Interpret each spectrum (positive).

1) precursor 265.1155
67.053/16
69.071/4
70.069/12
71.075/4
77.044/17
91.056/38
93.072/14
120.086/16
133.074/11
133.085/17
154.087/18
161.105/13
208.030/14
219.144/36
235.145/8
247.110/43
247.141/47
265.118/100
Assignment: Precursor loses C5H8O4 to 133.074. Composition C11H18N2NaO4+; not identified further. This ion alone may not settle the call. tR 4.7 min.

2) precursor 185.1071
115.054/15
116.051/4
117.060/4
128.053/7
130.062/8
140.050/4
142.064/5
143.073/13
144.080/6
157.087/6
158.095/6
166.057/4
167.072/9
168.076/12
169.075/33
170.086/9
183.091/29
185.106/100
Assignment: Precursor loses C2H7N to 140.050. Composition C12H13N2+; not identified further. This ion alone may not settle the call. tR 4.7 min.

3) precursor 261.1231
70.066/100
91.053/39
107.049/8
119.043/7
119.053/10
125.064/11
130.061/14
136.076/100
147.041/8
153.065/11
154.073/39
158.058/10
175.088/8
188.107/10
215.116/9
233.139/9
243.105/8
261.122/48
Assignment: Tentative composition C14H17N2O3+. A better scan would help confirm this. tR 4.7 min.

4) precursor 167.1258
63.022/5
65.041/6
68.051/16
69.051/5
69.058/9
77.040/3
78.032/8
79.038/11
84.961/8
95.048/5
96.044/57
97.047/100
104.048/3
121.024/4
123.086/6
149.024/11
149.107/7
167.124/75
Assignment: Composition C10H16NO+; not identified further. What was isolated is the M+1 isotope of that ion. tR 4.7 min.

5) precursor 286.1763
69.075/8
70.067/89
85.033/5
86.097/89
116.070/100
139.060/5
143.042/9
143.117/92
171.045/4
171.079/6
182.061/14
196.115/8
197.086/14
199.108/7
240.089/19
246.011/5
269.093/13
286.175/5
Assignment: Composition C13H24N3O4+; not identified further. A better scan would help confirm this. tR 4.7 min.

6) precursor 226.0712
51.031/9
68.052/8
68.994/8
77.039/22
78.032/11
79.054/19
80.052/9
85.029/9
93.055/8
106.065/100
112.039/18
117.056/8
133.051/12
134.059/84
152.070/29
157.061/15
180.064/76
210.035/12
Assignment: Precursor loses C2H2O3 to 152.070. Likely formula C10H11NO5 ([M+H]+, ion C10H12NO5+). tR 4.7 min.

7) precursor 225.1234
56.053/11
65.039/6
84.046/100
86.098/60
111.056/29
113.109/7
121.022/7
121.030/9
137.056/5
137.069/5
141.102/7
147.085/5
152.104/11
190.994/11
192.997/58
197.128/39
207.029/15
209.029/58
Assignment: Precursor loses CO to 197.128. Likely formula C11H16N2O3 ([M+H]+, ion C11H17N2O3+). Some main peaks are unassigned, so the spectrum may be mixed. tR 4.7 min.

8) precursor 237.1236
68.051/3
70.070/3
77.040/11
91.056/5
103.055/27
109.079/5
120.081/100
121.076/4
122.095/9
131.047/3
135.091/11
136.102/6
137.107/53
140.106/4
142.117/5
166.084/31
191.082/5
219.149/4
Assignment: Likely formula C12H16N2O3 ([M+H]+, ion C12H17N2O3+). Likely class: Carboxylic acids and derivatives. tR 4.7 min.
Candidates for C12H16N2O3 [M+H]+, with the chance of each: beta-Ala-Phe, NCCC(=O)NC(Cc1ccccc1)C(=O)O (0.19); 2-(ethylcarbamoylamino)-3-phenylpropanoic acid, CCNC(=O)NC(Cc1ccccc1)C(=O)O (0.16); Ala-phe, CC(N)C(=O)NC(Cc1ccccc1)C(=O)O (0.06); 2-[[2-(methylamino)acetyl]amino]-3-phenylpropanoic acid, CNCC(=O)NC(Cc1ccccc1)C(=O)O (in silico) (0.03); something else (0.56)

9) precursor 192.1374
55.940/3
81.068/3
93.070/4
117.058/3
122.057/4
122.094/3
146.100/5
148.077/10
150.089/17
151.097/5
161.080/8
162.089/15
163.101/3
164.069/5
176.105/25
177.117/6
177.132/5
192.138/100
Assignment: Tentative composition C12H18NO+. tR 4.7 min.

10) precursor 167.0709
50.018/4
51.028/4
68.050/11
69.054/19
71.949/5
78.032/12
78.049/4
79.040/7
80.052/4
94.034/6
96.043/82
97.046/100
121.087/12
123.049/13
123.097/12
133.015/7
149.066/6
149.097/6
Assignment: Unassigned. tR 4.7 min.

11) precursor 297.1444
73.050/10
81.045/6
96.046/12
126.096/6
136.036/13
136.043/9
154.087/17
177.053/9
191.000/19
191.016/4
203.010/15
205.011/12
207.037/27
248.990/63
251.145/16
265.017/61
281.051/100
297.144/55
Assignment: By mass alone: 154.087 C8H12NO2+, 81.045 C4H5N2+. tR 4.7 min.

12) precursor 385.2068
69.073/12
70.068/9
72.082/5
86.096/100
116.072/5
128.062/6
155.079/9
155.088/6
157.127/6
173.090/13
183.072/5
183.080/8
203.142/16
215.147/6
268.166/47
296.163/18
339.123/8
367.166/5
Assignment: Tentative composition C17H29N4O6+. This ion alone may not settle the call. tR 4.7 min.

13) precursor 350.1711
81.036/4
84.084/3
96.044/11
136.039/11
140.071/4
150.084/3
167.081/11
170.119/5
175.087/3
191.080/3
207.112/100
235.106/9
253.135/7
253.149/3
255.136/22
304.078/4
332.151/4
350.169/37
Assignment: Formula candidates: C17H24N3O5+, score 0.61. The first would be C17H23N3O5 as [M+H]+. tR 4.6 min.

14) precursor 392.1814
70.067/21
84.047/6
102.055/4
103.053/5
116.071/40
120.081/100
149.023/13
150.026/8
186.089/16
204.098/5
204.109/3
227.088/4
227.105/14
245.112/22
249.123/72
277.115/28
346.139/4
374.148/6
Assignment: [M+H]+ of C19H25N3O6; probably Phe-Glu-Pro, NC(Cc1ccccc1)C(=O)NC(CCC(=O)O)C(=O)N1CCCC1C(=O)O or a near isomer. tR 4.7 min.
Candidates for C19H25N3O6 [M+H]+, with the chance of each: Phe-Glu-Pro, NC(Cc1ccccc1)C(=O)NC(CCC(=O)O)C(=O)N1CCCC1C(=O)O (0.74); something else (0.26)

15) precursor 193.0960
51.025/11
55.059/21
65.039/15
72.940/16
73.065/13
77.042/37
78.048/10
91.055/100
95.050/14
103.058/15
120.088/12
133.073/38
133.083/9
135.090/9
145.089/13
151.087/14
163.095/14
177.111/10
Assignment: Precursor loses C2H2O to 151.087. Tentative composition C10H13N2O2+. tR 4.7 min.

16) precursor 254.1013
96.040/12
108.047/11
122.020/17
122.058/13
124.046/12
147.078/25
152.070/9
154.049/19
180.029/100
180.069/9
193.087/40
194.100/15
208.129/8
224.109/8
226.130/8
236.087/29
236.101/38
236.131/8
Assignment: Likely formula C12H15NO5 ([M+H]+, ion C12H16NO5+). tR 4.7 min.
Candidates for C12H15NO5 [M+H]+, with the chance of each: CCOCC1COc2cc(C(=O)O)c(N)cc2O1 (0.10); diethyl 5-formyl-3-methyl-1H-pyrrole-2,4-dicarboxylate, CCOC(=O)c1[nH]c(C=O)c(C(=O)OCC)c1C (0.08); something else (0.82)

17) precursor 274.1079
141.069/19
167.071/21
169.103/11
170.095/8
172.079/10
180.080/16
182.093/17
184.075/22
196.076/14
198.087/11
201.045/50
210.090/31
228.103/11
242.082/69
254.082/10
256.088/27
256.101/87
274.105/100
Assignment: Precursor loses CH4O to 242.082, CH2O2 to 228.103. By mass alone: 169.103 C13H13+. tR 4.7 min.

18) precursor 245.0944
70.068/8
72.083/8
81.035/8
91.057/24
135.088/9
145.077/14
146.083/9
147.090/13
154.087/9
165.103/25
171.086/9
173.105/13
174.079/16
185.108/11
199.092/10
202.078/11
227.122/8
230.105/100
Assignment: Tentative composition C10H17N2O3S+. A better scan would help confirm this. tR 4.7 min.
Candidates for C10H16N2O3S [M+H]+, with the chance of each: Cyclo(L-Pro-OMet), C[S+]([O-])CCC1NC(=O)C2CCCN2C1=O (0.10); something else (0.90)

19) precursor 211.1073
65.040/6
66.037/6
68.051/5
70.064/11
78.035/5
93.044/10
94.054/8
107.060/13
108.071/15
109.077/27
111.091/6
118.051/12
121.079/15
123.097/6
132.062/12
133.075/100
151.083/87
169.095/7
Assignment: Tentative composition C10H15N2O3+. The call may need more than this one scan. tR 4.7 min.

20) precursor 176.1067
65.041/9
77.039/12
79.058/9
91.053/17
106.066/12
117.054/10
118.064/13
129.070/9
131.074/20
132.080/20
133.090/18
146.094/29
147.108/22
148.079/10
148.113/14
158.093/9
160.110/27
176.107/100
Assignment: Precursor loses CO to 148.113. Likely formula C11H13NO ([M+H]+, ion C11H14NO+). tR 4.7 min.

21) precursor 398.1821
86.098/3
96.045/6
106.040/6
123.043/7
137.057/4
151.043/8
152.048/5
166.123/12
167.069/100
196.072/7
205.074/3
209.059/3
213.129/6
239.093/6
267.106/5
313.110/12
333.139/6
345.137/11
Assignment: Tentative composition C20H24N5O4+. tR 4.7 min.

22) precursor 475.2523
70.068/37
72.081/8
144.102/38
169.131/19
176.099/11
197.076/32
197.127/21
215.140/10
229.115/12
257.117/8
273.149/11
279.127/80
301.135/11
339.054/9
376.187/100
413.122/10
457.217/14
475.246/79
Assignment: By mass alone: 72.081 C4H10N+. tR 4.6 min.

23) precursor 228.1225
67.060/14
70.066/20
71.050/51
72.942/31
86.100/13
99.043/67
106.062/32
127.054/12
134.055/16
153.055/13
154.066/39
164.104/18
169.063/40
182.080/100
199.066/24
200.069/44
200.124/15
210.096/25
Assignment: Likely formula C11H17NO4 ([M+H]+, ion C11H18NO4+). tR 4.7 min.

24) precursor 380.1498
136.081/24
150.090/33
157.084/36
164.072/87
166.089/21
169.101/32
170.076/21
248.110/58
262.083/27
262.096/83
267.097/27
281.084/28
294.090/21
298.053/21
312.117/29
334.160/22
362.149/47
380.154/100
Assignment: Precursor loses C5H8O4 to 248.110. tR 4.7 min.

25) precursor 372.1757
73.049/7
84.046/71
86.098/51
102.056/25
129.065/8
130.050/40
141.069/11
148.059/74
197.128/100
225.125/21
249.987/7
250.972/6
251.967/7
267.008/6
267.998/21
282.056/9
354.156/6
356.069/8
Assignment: Composition C16H26N3O7+; not identified further. A better scan would help confirm this. tR 4.7 min.

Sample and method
Source given for the study: vinegar
Mass spectrometer: Agilent 5977B,  TripleTOF5600
Material: commercial vinegar
Project: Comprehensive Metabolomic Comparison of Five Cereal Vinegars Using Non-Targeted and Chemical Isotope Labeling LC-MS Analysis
Keywords: GC-MS, LC-MS
